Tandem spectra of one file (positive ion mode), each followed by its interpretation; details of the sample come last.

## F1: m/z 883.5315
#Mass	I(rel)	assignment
293.1476	8
311.2794	4
313.3373	13
367.3206	15	C23H43O3+
623.5425	100	C42H71O3+
641.6069	4
698.6773	3
798.6821	10
823.6060	3
865.6582	3
Result: Likely the lipid PI 38:6 (C47H79O13P, [M+H]+). A better scan would help confirm this. It comes off at 2464 s.

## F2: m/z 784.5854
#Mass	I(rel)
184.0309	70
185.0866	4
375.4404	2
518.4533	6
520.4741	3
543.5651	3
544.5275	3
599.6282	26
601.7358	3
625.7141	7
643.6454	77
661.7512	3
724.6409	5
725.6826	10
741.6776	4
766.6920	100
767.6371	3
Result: Ion formula probably C44H83NO8P+. A better scan would help confirm this. Much of the strong signal is not assigned to this ion. It comes off at 2428 s.

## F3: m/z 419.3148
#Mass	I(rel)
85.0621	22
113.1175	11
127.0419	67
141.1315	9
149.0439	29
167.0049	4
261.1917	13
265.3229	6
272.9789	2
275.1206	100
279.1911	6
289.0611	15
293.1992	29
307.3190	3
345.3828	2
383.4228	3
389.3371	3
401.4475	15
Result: Composition C26H43O4+; not identified further. A better scan would help confirm this. Much of the strong signal is not assigned to this ion. It comes off at 2369 s.

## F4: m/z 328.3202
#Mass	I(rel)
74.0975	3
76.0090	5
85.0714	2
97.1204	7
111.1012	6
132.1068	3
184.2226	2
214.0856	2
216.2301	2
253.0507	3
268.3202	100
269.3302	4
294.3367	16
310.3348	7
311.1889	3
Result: Ion formula probably C20H42NO2+. It comes off at 2443 s.

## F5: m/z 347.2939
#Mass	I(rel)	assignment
93.0695	26	C7H9+
95.0852	37	C7H11+
105.0698	11	C8H9+
107.0853	34	C8H11+
109.1009	23	C8H13+
119.0854	14	C9H11+
121.1011	100	C9H13+
123.1167	13	C9H15+
131.0854	9	C10H11+
133.1013	16	C10H13+
135.1167	58	C10H15+
137.1326	7	C10H17+
145.1011	7	C11H13+
147.1167	15	C11H15+
149.0963	10	C10H13O+
149.1324	27	C11H17+
159.1165	8	C12H15+
161.1325	11	C12H17+
163.1119	9	C11H15O+
163.1481	21	C12H19+
171.1162	7	C13H15+
175.1479	10	C13H19+
177.1637	22	C13H21+
189.1272	7	C13H17O+
189.1637	9	C14H21+
191.1794	24	C14H23+
205.1949	28	C15H25+
213.1642	7
217.1589	8	C15H21O+
219.2107	10	C16H27+
235.1688	9	C15H23O2+
249.1846	12	C16H25O2+
263.2005	18	C17H27O2+
277.2174	9	C18H29O2+
315.2685	19	C22H35O+
347.2945	86	C23H39O2+ (precursor)
Result: Tentatively the lipid FA 22:4 methyl ester (C23H38O2, [M+H]+). It comes off at 2340 s.

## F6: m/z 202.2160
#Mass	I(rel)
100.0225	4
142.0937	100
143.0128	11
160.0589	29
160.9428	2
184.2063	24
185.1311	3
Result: Ion formula probably C12H28NO+. Much of the strong signal is not assigned to this ion. It comes off at 2338 s.

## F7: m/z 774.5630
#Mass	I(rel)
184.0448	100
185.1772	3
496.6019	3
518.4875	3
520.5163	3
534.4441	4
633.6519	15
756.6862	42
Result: Ion formula probably C42H81NO9P+. It comes off at 2408 s.

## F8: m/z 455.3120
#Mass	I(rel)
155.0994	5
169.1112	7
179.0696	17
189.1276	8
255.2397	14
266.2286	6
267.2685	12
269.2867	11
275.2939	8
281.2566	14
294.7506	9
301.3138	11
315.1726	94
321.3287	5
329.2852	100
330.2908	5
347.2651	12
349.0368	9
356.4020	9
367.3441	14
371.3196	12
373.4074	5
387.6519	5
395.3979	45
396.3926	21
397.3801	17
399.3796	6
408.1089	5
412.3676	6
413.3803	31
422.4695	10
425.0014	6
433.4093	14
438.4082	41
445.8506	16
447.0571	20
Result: Ion formula probably C27H44NaO4+. A better scan would help confirm this. It comes off at 2456 s.

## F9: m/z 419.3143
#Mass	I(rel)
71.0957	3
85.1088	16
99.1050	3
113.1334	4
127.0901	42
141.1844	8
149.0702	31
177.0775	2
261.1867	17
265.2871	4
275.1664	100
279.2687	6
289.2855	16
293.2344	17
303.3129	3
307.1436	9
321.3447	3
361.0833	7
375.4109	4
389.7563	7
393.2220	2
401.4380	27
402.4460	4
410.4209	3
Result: Ion formula probably C26H43O4+. Much of the strong signal is not assigned to this ion. It comes off at 2432 s.

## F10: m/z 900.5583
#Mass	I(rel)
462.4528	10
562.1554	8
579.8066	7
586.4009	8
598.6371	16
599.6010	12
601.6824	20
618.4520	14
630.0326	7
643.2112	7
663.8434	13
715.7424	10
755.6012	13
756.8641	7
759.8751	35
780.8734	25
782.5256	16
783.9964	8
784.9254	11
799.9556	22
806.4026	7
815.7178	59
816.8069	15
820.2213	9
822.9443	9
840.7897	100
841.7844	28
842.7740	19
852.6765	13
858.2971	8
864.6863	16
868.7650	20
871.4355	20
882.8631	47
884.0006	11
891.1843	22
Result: Ion formula probably C47H83NO13P+. Another ion of the same compound would help confirm this. Much of the strong signal is not assigned to this ion. It comes off at 2454 s.

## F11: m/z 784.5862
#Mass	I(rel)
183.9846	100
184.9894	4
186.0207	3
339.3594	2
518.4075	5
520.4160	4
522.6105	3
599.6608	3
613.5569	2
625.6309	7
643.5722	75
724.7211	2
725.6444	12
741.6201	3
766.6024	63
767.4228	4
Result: Ion formula probably C44H83NO8P+. A better scan would help confirm this. Much of the strong signal is not assigned to this ion. It comes off at 2368 s.

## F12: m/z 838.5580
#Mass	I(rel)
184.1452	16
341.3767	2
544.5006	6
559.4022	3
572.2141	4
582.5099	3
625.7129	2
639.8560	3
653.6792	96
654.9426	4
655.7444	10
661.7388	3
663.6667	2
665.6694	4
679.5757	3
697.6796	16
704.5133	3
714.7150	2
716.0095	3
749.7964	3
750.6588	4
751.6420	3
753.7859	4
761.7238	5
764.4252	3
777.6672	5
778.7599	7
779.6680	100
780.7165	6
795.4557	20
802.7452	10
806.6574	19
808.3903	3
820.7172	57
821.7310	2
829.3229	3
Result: Ion formula probably C46H81NO10P+. Another ion of the same compound would help confirm this. Much of the strong signal is not assigned to this ion. It comes off at 2380 s.

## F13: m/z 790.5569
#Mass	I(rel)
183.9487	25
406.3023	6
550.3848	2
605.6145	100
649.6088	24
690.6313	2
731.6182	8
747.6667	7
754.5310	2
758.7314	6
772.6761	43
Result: Ion formula probably C42H81NO10P+. It comes off at 2457 s.

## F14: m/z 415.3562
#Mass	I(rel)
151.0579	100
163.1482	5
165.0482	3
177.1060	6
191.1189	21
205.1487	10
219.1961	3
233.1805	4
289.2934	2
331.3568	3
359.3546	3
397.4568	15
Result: Composition C28H47O2+; not identified further. A better scan would help confirm this. Much of the strong signal is not assigned to this ion. It comes off at 2410 s.

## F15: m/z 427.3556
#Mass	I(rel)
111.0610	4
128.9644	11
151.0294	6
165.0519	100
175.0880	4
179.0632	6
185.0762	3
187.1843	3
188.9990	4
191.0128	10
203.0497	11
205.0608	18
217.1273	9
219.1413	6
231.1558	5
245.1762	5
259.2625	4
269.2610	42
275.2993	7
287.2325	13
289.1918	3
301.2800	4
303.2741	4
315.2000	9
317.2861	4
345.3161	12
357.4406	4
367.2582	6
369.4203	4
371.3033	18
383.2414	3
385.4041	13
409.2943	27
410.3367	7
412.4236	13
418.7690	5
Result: Ion formula probably C29H47O2+. Much of the strong signal is not assigned to this ion. It comes off at 2383 s.

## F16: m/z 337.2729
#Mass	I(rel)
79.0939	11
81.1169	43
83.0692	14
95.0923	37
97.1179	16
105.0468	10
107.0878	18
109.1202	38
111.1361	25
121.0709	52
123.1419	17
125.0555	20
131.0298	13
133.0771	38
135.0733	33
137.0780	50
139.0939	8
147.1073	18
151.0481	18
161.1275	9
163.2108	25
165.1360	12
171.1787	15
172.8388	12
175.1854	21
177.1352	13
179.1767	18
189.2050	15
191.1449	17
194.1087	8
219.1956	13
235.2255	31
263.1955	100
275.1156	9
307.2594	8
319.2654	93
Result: Ion formula probably C21H37O3+. Much of the strong signal is not assigned to this ion. It comes off at 2394 s.

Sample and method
Species: Papio anubis
Acquired on: LTQ Orbitrap Velos (Thermo Scientific)
Run details: material: fetal cardiac tissue
Data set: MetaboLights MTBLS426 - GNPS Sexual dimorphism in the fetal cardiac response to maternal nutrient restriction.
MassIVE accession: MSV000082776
